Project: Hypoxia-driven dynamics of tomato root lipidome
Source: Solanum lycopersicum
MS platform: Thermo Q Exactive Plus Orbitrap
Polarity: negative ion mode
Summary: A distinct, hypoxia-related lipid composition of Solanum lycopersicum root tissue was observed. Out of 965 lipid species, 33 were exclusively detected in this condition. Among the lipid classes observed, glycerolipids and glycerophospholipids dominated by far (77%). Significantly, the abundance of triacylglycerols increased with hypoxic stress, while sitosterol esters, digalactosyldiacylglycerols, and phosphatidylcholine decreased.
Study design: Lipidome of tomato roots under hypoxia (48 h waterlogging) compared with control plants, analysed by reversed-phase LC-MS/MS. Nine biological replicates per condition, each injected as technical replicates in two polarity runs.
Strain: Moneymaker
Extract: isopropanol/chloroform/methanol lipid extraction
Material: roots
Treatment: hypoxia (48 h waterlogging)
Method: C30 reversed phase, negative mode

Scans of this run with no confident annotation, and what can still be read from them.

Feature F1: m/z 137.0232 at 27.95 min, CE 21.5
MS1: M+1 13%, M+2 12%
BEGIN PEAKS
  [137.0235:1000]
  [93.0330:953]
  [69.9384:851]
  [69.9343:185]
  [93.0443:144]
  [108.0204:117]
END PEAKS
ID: Losses from the precursor: CO2 to 93.0330. No formula scored well. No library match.

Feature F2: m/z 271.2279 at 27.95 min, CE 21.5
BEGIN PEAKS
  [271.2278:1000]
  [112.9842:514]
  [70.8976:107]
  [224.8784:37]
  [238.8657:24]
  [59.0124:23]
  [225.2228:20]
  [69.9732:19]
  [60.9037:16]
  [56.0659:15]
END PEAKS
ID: Ion formula probably C16H31O3-. The spectrum may be mixed.

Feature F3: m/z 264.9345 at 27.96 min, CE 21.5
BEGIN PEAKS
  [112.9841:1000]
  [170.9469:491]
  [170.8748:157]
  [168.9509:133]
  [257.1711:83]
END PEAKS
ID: Likely inorganic or metal-containing ion. (p = 0.80)

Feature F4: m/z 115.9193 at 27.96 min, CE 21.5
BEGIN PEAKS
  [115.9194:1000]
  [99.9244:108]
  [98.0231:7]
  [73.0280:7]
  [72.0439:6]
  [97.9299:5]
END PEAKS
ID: Likely inorganic or metal-containing ion. (p = 0.80)

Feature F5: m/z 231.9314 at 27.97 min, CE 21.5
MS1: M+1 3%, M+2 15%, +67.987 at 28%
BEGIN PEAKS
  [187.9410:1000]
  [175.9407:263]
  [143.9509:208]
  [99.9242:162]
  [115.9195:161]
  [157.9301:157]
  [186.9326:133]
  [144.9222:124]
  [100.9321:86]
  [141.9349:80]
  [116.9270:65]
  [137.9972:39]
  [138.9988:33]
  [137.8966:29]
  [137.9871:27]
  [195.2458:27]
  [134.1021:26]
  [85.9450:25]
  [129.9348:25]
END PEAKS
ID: Likely inorganic or metal-containing ion. (p = 0.80)

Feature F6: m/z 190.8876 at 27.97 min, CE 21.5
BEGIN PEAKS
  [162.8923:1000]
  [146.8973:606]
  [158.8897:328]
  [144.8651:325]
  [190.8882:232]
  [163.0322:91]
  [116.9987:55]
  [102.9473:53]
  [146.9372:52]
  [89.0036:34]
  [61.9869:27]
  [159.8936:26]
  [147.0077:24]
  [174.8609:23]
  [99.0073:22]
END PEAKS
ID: Likely inorganic or metal-containing ion. (p = 0.80) The spectrum may be mixed.

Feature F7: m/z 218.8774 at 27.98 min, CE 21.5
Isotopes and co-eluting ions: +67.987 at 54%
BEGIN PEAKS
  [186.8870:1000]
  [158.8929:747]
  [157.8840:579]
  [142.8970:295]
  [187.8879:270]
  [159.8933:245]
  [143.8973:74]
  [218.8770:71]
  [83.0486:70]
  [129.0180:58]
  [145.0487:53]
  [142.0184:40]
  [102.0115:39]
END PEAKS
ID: Likely inorganic or metal-containing ion. (p = 0.80)

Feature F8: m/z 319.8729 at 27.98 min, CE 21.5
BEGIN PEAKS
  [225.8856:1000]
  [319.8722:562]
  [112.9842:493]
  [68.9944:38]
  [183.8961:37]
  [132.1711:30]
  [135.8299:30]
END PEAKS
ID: Likely inorganic or metal-containing ion. (p = 0.80)

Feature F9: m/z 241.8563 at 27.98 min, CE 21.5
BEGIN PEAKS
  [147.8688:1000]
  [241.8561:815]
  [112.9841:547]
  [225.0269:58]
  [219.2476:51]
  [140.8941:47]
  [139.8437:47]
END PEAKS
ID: Likely inorganic or metal-containing ion. This scan alone may not settle the call. (p = 0.78)

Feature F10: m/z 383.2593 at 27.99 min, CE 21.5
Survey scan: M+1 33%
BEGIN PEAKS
  [383.2593:1000] C25H35O3- precursor
  [163.1122:15] C11H15O-
  [207.1387:11] C13H19O2- (loss of C12H16O)
  [158.9171:5]
  [88.9464:5]
END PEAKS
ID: Ion formula probably C25H35O3-. (p = 0.89)

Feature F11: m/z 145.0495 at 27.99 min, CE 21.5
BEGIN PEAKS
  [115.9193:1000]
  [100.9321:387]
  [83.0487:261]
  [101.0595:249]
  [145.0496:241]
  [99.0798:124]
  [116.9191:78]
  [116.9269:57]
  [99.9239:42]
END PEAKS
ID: Likely inorganic or metal-containing ion. This scan alone may not settle the call. (p = 0.78) The spectrum may be mixed.

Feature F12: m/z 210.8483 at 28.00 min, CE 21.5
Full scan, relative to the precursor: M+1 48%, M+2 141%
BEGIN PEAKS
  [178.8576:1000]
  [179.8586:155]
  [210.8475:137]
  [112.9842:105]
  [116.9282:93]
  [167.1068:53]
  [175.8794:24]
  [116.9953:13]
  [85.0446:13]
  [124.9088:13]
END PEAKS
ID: Likely inorganic or metal-containing ion. (p = 0.80)

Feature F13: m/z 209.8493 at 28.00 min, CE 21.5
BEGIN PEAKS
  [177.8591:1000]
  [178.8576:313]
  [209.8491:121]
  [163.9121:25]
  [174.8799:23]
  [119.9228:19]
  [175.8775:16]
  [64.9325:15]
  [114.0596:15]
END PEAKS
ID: Likely inorganic or metal-containing ion. (p = 0.80)

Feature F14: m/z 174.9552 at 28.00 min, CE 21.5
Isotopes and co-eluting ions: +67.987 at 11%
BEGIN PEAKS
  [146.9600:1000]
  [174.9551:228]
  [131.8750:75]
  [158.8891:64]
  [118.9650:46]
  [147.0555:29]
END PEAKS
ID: Likely inorganic or metal-containing ion. (p = 0.80)

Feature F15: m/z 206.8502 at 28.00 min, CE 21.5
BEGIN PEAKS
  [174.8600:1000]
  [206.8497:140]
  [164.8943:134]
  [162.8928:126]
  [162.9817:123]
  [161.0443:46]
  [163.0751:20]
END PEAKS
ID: Likely inorganic or metal-containing ion. (p = 0.80) The spectrum may be mixed.

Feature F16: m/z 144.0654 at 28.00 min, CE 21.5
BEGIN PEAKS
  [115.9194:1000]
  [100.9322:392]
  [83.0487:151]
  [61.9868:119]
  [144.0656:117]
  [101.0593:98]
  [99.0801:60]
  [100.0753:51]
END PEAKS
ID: Likely inorganic or metal-containing ion. (p = 0.80) The spectrum may be mixed.

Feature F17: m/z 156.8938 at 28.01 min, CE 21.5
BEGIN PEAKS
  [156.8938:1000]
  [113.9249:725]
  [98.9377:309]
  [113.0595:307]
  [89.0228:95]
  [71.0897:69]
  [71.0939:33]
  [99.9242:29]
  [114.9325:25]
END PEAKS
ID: Likely inorganic or metal-containing ion. (p = 0.80) The spectrum may be mixed.

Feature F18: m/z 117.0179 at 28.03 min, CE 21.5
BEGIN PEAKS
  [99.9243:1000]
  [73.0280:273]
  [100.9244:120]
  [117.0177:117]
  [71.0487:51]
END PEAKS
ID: Likely inorganic or metal-containing ion. (p = 0.80) The spectrum may be mixed.

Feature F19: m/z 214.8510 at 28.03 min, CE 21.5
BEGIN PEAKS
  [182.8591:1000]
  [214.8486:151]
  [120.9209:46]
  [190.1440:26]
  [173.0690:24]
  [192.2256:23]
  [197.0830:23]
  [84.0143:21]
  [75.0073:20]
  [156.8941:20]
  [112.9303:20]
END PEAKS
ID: Likely inorganic or metal-containing ion. This scan alone may not settle the call. (p = 0.78) The spectrum may be mixed.
